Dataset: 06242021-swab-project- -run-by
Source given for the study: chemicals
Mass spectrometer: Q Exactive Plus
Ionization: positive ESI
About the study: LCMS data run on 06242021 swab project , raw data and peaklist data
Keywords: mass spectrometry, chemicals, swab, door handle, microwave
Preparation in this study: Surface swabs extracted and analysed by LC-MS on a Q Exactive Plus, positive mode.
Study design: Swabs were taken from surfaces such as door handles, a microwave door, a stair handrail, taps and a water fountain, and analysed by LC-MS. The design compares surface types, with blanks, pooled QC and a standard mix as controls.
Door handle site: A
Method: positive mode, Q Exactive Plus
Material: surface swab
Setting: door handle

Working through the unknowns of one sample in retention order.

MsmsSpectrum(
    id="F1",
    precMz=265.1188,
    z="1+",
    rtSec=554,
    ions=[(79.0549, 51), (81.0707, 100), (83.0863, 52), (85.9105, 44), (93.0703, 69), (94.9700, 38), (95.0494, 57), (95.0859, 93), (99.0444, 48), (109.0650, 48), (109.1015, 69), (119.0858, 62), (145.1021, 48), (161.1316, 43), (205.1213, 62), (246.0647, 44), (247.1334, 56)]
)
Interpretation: Ion formula C13H17N2O4+; adduct and structure open. A better scan would help confirm this. (p = 0.93).
Annotated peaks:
  161.1316 C12H17+
  145.1021 C11H13+
  119.0858 C9H11+
  109.1015 C8H13+
  109.0650 C7H9O+
  99.0444 C5H7O2+
  95.0859 C7H11+
  95.0494 C6H7O+
  93.0703 C7H9+
  83.0863 C6H11+
  81.0707 C6H9+
  79.0549 C6H7+

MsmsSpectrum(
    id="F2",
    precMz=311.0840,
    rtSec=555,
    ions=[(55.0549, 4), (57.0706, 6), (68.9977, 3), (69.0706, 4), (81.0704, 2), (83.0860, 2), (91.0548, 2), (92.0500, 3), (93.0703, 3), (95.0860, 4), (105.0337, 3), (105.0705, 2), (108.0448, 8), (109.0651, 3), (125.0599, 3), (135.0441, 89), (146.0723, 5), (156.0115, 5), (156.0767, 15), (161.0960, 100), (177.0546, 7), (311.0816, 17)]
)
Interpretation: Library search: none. Formula: undetermined. Fragments with one fitting formula: 108.0448 C6H6NO+.

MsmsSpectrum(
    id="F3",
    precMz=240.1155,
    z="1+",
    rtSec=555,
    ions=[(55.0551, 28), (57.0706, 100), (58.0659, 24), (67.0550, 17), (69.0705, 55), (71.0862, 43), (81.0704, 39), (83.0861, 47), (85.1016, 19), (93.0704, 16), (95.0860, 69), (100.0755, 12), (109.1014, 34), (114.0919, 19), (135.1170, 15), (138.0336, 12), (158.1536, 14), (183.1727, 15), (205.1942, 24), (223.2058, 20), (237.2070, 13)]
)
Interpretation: Best ion formula, uncertain: C13H19ClNO+. (p = 0.53).
Annotated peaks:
  135.1170 C10H15+
  114.0919 C6H12NO+
  109.1014 C8H13+
  100.0755 C5H10NO+
  95.0860 C7H11+
  93.0704 C7H9+
  85.1016 C6H13+
  83.0861 C6H11+
  81.0704 C6H9+
  71.0862 C5H11+
  69.0705 C5H9+
  67.0550 C5H7+
  58.0659 C3H8N+
  57.0706 C4H9+
  55.0551 C4H7+

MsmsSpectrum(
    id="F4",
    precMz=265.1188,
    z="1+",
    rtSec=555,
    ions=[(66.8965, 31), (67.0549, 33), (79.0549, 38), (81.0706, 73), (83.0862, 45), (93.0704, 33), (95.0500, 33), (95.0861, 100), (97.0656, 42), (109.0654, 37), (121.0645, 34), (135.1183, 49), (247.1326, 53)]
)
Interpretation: Likely formula C13H16N2O4 ([M+H]+, ion C13H17N2O4+). (p = 0.76).
Candidates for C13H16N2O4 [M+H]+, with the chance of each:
  CCOC(=O)C1C(=O)C(=[N+]=[N-])C(=O)C2CCCCC21 0.17
  something else 0.83
Annotated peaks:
  121.0645 C8H9O+
  109.0654 C7H9O+
  97.0656 C6H9O+
  95.0861 C7H11+
  95.0500 C6H7O+
  93.0704 C7H9+
  83.0862 C6H11+
  81.0706 C6H9+
  79.0549 C6H7+
  67.0549 C5H7+

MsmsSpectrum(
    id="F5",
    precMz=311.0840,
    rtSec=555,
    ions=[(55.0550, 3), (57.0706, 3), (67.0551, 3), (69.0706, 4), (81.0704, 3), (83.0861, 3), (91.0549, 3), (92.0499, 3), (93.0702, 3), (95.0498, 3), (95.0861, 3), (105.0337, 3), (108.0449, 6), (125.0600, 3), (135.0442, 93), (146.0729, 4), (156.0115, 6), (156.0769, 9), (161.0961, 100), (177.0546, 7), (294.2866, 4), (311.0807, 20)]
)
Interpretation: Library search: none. Formula: undetermined. Fragments with one fitting formula: 108.0449 C6H6NO+.

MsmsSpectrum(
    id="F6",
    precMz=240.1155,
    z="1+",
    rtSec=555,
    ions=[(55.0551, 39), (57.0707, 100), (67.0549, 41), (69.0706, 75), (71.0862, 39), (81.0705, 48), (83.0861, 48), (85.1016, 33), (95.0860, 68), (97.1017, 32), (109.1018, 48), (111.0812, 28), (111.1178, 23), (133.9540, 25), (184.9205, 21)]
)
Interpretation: Best ion formula, uncertain: C13H19ClNO+. A better scan would help confirm this. (p = 0.78).
Annotated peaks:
  111.1178 C8H15+
  111.0812 C7H11O+
  109.1018 C8H13+
  97.1017 C7H13+
  95.0860 C7H11+
  85.1016 C6H13+
  83.0861 C6H11+
  81.0705 C6H9+
  71.0862 C5H11+
  69.0706 C5H9+
  67.0549 C5H7+
  57.0707 C4H9+
  55.0551 C4H7+

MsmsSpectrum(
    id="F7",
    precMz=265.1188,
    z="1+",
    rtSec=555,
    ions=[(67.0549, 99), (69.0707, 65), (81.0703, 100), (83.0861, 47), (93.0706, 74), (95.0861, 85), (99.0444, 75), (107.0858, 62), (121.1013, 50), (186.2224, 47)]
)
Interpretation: Ion formula C13H17N2O4+; adduct and structure open. A better scan would help confirm this. (p = 0.93).
Annotated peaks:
  121.1013 C9H13+
  107.0858 C8H11+
  99.0444 C5H7O2+
  95.0861 C7H11+
  93.0706 C7H9+
  83.0861 C6H11+
  81.0703 C6H9+
  69.0707 C5H9+
  67.0549 C5H7+

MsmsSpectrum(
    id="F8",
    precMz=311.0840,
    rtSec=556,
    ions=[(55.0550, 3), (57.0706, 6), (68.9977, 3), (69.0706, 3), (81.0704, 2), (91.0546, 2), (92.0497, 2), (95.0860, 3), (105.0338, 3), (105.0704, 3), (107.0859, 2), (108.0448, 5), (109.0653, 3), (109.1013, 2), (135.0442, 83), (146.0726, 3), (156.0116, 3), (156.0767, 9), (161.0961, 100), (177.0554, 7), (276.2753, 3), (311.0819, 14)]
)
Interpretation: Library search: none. Formula: undetermined. Fragments with one fitting formula: 108.0448 C6H6NO+.

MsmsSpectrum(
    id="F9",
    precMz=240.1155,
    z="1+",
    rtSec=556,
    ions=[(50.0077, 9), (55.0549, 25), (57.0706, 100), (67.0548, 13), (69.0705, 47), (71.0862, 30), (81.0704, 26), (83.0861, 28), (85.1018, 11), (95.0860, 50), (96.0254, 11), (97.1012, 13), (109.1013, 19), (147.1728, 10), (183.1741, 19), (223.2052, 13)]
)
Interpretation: Ion formula C13H19ClNO+; adduct and structure open. A better scan would help confirm this. (p = 0.93).
Annotated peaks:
  109.1013 C8H13+
  97.1012 C7H13+
  95.0860 C7H11+
  85.1018 C6H13+
  83.0861 C6H11+
  81.0704 C6H9+
  71.0862 C5H11+
  69.0705 C5H9+
  67.0548 C5H7+
  57.0706 C4H9+
  55.0549 C4H7+

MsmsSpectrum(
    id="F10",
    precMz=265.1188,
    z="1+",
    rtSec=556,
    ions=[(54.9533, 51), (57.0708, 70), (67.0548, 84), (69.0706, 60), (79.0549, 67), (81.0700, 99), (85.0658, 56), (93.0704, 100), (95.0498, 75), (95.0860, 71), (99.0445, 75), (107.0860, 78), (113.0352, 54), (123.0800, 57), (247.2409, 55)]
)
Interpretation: Best ion formula, uncertain: C13H17N2O4+. (p = 0.81).
Candidates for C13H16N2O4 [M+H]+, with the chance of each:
  CCOC(=O)C1C(=O)C(=[N+]=[N-])C(=O)C2CCCCC21 0.23
  C#CC1(CC)OC(n2ccc(=O)[nH]c2=O)C(O)C1C 0.04
  something else 0.73
Annotated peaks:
  123.0800 C8H11O+
  113.0352 C4H5N2O2+
  107.0860 C8H11+
  99.0445 C5H7O2+
  95.0860 C7H11+
  95.0498 C6H7O+
  93.0704 C7H9+
  85.0658 C5H9O+
  81.0700 C6H9+
  79.0549 C6H7+
  69.0706 C5H9+
  67.0548 C5H7+
  57.0708 C4H9+

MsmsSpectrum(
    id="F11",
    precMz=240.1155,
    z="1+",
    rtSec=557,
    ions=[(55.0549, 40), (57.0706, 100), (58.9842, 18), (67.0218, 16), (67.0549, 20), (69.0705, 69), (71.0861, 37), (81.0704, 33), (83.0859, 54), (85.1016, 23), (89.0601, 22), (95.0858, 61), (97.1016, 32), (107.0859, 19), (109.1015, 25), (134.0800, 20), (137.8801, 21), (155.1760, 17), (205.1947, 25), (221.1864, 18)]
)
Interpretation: Best ion formula, uncertain: C13H19ClNO+. A better scan would help confirm this. (p = 0.78).
Annotated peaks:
  109.1015 C8H13+
  107.0859 C8H11+
  97.1016 C7H13+
  95.0858 C7H11+
  85.1016 C6H13+
  83.0859 C6H11+
  81.0704 C6H9+
  71.0861 C5H11+
  69.0705 C5H9+
  67.0549 C5H7+
  57.0706 C4H9+
  55.0549 C4H7+

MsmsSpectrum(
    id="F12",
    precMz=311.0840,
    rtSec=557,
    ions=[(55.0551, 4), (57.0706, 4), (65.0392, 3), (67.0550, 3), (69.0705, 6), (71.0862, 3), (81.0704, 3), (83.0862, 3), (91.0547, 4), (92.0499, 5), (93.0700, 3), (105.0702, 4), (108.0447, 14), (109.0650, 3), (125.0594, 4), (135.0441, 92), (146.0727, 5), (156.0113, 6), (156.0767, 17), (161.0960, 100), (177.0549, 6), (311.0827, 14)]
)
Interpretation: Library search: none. Formula: undetermined. Fragments with one fitting formula: 108.0447 C6H6NO+.

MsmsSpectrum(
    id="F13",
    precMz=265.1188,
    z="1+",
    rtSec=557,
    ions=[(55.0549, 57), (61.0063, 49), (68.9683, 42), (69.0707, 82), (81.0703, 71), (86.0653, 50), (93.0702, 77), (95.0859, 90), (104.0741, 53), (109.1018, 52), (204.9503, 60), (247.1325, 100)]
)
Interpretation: Best ion formula, uncertain: C13H17N2O4+. A better scan would help confirm this. (p = 0.75).
Annotated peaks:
  109.1018 C8H13+
  95.0859 C7H11+
  93.0702 C7H9+
  81.0703 C6H9+
  69.0707 C5H9+
  55.0549 C4H7+

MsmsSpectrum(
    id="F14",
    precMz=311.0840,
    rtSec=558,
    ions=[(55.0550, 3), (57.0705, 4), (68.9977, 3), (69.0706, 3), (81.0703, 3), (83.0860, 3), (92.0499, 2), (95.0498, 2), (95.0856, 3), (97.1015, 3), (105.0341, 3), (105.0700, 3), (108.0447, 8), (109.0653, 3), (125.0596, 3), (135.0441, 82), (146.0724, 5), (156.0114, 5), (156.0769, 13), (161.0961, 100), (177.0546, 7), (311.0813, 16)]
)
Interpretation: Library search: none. Formula: undetermined. Fragments with one fitting formula: 108.0447 C6H6NO+.

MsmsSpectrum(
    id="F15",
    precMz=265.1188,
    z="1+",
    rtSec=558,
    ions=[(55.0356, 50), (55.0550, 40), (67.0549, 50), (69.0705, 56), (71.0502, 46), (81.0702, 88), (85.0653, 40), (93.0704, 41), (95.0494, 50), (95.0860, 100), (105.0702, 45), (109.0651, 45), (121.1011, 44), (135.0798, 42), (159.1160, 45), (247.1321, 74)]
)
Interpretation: Best ion formula, uncertain: C13H17N2O4+. (p = 0.55).
Annotated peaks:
  159.1160 C12H15+
  135.0798 C9H11O+
  121.1011 C9H13+
  109.0651 C7H9O+
  105.0702 C8H9+
  95.0860 C7H11+
  95.0494 C6H7O+
  93.0704 C7H9+
  85.0653 C5H9O+
  81.0702 C6H9+
  71.0502 C4H7O+
  69.0705 C5H9+
  67.0549 C5H7+
  55.0550 C4H7+

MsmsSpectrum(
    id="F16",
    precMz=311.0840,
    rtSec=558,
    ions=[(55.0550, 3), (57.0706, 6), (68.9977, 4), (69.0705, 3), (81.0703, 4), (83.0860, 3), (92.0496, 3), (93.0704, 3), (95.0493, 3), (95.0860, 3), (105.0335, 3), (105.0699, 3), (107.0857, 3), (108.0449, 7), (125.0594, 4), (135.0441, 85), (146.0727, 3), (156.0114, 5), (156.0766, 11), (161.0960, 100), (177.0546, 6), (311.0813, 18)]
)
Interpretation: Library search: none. Formula: undetermined. Fragments with one fitting formula: 108.0449 C6H6NO+.

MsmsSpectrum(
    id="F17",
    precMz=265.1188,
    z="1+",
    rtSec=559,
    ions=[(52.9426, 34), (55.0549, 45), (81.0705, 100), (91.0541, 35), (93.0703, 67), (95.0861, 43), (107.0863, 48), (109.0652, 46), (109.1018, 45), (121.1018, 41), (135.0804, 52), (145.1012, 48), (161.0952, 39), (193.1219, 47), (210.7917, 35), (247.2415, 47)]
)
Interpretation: Ion formula C13H17N2O4+; adduct and structure open. A better scan would help confirm this. (p = 0.93).
Annotated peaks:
  193.1219 C12H17O2+ loss of CN2O2
  161.0952 C11H13O+
  145.1012 C11H13+
  135.0804 C9H11O+
  121.1018 C9H13+
  109.1018 C8H13+
  109.0652 C7H9O+
  107.0863 C8H11+
  95.0861 C7H11+
  93.0703 C7H9+
  91.0541 C7H7+
  81.0705 C6H9+
  55.0549 C4H7+

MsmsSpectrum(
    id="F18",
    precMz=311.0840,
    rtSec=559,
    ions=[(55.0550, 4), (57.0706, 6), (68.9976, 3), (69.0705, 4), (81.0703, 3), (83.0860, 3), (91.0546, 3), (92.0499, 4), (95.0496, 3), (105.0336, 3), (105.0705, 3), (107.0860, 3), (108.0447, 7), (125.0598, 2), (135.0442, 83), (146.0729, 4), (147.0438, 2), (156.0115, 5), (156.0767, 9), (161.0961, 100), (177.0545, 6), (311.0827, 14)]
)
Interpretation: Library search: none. Formula: undetermined. Fragments with one fitting formula: 108.0447 C6H6NO+.

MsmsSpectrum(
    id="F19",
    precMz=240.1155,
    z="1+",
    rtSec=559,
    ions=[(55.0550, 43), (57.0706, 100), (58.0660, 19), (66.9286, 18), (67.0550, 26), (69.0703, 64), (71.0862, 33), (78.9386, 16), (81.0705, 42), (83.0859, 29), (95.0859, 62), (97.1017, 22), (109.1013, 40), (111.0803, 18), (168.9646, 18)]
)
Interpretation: Likely formula C13H18ClNO ([M+H]+, ion C13H19ClNO+). A better scan would help confirm this. (p = 0.89).
Annotated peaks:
  111.0803 C7H11O+
  109.1013 C8H13+
  97.1017 C7H13+
  95.0859 C7H11+
  83.0859 C6H11+
  81.0705 C6H9+
  71.0862 C5H11+
  69.0703 C5H9+
  67.0550 C5H7+
  58.0660 C3H8N+
  57.0706 C4H9+
  55.0550 C4H7+

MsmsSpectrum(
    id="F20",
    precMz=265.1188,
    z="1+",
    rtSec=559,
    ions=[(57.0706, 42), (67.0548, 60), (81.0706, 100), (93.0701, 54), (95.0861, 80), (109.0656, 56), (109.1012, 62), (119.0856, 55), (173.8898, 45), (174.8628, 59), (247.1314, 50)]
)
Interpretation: Best ion formula, uncertain: C13H17N2O4+. (p = 0.65).
Annotated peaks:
  119.0856 C9H11+
  109.1012 C8H13+
  109.0656 C7H9O+
  95.0861 C7H11+
  93.0701 C7H9+
  81.0706 C6H9+
  67.0548 C5H7+
  57.0706 C4H9+

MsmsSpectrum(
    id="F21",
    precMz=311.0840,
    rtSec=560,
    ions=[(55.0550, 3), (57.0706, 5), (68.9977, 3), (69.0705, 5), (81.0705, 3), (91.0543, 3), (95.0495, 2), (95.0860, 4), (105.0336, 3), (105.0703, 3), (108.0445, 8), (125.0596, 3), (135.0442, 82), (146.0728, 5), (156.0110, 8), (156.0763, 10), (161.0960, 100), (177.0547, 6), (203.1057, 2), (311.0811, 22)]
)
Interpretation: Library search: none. Tentative formulas, best first: C18H16O3P+, score 0.65. If right, neutral C18H15O3P, [M+H]+. Under C18H16O3P+: main product ions: 69.0705 C5H9+, 57.0706 C4H9+.

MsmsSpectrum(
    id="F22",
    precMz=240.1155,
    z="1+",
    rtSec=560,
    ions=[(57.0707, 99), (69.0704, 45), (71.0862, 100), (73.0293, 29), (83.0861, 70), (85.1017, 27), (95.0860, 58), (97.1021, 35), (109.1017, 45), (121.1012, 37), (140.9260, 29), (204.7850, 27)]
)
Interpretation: Best ion formula, uncertain: C13H19ClNO+. (p = 0.80).
Annotated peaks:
  121.1012 C9H13+
  109.1017 C8H13+
  97.1021 C7H13+
  95.0860 C7H11+
  85.1017 C6H13+
  83.0861 C6H11+
  71.0862 C5H11+
  69.0704 C5H9+
  57.0707 C4H9+
